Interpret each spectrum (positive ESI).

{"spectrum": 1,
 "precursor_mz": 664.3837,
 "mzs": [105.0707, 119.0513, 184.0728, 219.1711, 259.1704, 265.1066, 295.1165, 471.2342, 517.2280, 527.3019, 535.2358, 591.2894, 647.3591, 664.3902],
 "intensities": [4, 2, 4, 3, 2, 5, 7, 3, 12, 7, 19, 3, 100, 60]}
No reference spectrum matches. No confident formula. Losses from the precursor: NH3 to 647.3591. Retention 2.2 min.

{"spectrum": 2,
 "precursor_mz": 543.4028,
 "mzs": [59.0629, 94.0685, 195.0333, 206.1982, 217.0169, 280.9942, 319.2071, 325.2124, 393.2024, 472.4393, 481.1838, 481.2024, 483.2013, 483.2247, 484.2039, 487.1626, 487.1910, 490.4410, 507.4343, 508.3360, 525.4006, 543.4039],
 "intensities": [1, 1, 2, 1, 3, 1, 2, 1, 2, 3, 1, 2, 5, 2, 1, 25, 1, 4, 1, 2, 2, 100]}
Best ion formula, uncertain: C32H56NaO5+. This ion alone may not settle the call. Retention 2.0 min.

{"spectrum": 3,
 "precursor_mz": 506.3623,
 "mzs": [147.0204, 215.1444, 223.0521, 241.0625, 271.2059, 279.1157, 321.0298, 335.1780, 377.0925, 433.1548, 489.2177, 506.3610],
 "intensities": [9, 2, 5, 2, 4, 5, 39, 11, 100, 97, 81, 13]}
Fragment formulas: 223.0521 C11H12O3P+, 147.0204 C5H8O3P+. Best ion formula, uncertain: C26H53NO6P+. Much of the strong signal is not assigned to this ion. Retention 2.2 min.

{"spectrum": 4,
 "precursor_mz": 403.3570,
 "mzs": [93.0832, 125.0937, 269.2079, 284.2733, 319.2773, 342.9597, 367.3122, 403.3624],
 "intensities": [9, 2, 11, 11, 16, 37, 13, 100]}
The ion is C27H47O2+. May be an in-source fragment. Retention 2.1 min.

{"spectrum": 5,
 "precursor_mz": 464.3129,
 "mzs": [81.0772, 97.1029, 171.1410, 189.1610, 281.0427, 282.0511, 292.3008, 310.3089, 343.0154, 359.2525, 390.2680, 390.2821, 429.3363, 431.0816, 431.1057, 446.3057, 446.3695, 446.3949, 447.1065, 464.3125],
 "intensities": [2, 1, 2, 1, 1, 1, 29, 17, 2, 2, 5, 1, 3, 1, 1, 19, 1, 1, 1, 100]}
Likely the lipid LPE O-18:2 (C23H46NO6P, [M+H]+). This scan alone may not settle the call. Retention 2.2 min.

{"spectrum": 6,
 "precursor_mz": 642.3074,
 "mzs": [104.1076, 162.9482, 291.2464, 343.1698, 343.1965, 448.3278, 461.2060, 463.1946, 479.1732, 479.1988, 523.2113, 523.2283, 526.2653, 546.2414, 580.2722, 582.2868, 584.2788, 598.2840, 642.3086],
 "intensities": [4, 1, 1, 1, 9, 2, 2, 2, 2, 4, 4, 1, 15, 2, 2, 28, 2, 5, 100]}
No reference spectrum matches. No confident formula. Losses from the precursor: C2H4O2 to 582.2868. By mass alone: 104.1076 C5H14NO+. Retention 1.4 min.

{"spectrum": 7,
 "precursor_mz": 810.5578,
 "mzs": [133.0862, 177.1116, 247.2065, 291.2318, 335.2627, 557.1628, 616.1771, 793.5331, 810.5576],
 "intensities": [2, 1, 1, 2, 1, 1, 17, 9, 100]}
Assigned ions: 793.5331 C41H77O14+, 291.2318 C19H31O2+. Ion C41H80NO14+, likely [M+NH4]+ of C41H76O14; structure open. Retention 1.3 min.

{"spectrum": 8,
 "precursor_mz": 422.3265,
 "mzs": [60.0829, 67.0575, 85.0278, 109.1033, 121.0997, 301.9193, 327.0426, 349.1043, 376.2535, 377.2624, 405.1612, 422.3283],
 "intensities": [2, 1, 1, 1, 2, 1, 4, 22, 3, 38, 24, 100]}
Best ion formula, uncertain: C25H44NO4+. This scan alone may not settle the call. Retention 1.1 min.

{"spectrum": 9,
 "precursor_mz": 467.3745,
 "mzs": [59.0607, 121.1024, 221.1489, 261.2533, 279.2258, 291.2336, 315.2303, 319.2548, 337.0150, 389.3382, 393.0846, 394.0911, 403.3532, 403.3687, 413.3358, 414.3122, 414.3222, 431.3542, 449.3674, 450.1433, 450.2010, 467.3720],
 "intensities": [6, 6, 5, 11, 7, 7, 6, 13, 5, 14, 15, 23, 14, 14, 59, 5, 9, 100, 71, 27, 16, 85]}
Best ion formula, uncertain: C28H51O5+. This scan alone may not settle the call. Retention 0.9 min.

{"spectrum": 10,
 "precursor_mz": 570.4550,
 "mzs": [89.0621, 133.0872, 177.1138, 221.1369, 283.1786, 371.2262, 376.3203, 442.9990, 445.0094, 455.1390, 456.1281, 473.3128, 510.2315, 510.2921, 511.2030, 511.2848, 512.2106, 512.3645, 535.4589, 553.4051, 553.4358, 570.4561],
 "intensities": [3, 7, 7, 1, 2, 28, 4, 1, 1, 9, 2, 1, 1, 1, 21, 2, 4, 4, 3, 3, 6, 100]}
Best ion formula, uncertain: C29H64NO9+. This scan alone may not settle the call. Retention 2.2 min.

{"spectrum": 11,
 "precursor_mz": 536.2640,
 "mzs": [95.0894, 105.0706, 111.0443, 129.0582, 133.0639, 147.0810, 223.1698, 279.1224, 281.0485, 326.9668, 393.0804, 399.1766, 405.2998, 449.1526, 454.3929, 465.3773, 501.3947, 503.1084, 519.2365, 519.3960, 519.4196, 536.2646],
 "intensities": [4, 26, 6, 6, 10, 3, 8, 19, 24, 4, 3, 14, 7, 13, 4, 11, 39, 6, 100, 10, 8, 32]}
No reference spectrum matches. No confident formula. Losses from the precursor: NH3 to 519.2365. By mass alone: 105.0706 C8H9+. Retention 1.2 min.

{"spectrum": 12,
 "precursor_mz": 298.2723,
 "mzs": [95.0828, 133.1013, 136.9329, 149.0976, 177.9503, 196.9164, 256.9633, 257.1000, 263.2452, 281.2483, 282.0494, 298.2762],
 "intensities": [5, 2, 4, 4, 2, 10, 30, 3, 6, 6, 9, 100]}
The ion is C18H36NO2+. This scan alone may not settle the call. Retention 2.0 min.

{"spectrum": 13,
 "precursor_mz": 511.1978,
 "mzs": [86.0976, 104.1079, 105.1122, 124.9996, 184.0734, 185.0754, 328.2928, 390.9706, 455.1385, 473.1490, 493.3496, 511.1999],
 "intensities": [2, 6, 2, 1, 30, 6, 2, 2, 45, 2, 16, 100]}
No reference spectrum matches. No confident formula. Losses from the precursor: C4H8 to 455.1385. By mass alone: 104.1079 C5H14NO+. Retention 2.2 min.

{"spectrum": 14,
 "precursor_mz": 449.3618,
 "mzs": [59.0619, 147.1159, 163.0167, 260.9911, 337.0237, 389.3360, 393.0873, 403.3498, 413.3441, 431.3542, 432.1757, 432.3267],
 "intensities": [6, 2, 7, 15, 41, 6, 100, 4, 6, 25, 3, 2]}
The ion is C28H49O4+. This scan alone may not settle the call. Retention 0.9 min.

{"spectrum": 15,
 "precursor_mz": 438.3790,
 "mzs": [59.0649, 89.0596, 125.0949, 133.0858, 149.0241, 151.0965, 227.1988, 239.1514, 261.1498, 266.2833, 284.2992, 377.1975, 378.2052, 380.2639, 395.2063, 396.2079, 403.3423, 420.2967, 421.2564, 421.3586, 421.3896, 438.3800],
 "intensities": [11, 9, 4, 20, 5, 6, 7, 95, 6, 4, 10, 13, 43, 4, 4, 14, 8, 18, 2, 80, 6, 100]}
Ion C23H52NO6+, likely [M+NH4]+ of C23H48O6; structure open. Retention 2.3 min.

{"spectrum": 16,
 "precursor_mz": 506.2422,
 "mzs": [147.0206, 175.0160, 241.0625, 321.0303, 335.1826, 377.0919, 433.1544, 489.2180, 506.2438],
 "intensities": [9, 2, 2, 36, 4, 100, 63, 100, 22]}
Assigned ions: 489.2180 C23H39O7P2+, 433.1544 C19H31O7P2+, 377.0919 C15H23O7P2+. Ion C23H42NO7P2+, likely [M+NH4]+ of C23H38O7P2; structure open. Retention 2.3 min.
Ranked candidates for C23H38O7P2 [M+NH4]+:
CC(C)(C)c1cc(C(C)(C)C)c(OP2OCC3(CO2)COP(=O)(O)OC3)c(C(C)(C)C)c1 (in silico) (18%)
none of these (82%)

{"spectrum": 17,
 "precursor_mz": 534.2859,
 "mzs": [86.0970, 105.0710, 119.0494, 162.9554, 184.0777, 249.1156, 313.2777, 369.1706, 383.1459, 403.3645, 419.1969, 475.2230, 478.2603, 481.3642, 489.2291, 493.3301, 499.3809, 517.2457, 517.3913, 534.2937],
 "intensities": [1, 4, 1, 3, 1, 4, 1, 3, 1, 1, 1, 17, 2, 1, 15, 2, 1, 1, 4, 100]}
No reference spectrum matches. No confident formula. Losses from the precursor: C2H7N to 489.2291. By mass alone: 105.0710 C8H9+. Retention 1.6 min.

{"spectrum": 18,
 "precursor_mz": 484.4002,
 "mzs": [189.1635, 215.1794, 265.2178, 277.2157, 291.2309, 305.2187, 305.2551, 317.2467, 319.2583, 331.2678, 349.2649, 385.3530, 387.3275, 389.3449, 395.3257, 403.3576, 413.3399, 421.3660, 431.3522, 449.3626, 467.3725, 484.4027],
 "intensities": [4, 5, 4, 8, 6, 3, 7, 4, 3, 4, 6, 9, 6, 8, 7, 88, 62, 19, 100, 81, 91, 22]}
Fragments: 467.3725 C28H51O5+, 449.3626 C28H49O4+, 431.3522 C28H47O3+, 403.3576 C27H47O2+, 389.3449 C26H45O2+, 387.3275 C26H43O2+. Best ion formula, uncertain: C28H54NO5+. Retention 1.1 min.

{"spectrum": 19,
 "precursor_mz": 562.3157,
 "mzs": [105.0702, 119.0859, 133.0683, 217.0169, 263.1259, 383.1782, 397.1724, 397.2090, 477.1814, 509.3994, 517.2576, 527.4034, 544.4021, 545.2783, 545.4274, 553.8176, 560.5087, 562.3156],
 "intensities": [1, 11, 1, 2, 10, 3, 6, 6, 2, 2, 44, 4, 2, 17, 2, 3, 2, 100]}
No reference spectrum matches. No confident formula. Losses from the precursor: C2H7N to 517.2576. By mass alone: 119.0859 C9H11+. Retention 2.0 min.

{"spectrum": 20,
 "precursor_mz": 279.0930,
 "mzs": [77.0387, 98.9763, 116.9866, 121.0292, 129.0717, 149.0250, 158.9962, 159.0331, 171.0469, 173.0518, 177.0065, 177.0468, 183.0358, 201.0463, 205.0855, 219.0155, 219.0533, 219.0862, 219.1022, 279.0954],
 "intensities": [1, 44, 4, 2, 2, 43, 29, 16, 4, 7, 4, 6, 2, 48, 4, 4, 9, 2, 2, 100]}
Triphenylphosphine oxide, O=P(c1ccccc1)(c1ccccc1)c1ccccc1 or a close isomer (C18H15OP, [M+H]+). Retention 2.1 min.

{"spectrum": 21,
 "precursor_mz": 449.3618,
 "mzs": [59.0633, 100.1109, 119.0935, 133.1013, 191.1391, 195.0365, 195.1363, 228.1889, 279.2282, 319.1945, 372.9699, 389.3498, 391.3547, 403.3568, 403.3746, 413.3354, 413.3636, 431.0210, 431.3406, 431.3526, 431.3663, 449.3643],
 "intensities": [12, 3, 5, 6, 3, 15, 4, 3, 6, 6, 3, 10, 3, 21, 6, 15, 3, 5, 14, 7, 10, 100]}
Best ion formula, uncertain: C28H49O4+. Retention 2.0 min.

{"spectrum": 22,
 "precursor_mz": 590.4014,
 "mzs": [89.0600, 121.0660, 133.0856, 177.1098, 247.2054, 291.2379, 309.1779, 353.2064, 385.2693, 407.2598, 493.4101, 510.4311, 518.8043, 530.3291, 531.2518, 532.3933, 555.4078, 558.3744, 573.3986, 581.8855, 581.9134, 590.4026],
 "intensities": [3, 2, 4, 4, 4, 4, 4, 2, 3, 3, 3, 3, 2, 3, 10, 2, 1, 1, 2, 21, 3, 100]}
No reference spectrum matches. No confident formula. By mass alone: 121.0660 C8H9O+, 89.0600 C4H9O2+. Retention 1.2 min.

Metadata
Source: Homo sapiens
Sample metadata: material: fasted plasma; method: positive mode QTOF; clinical group: healthy control
Study: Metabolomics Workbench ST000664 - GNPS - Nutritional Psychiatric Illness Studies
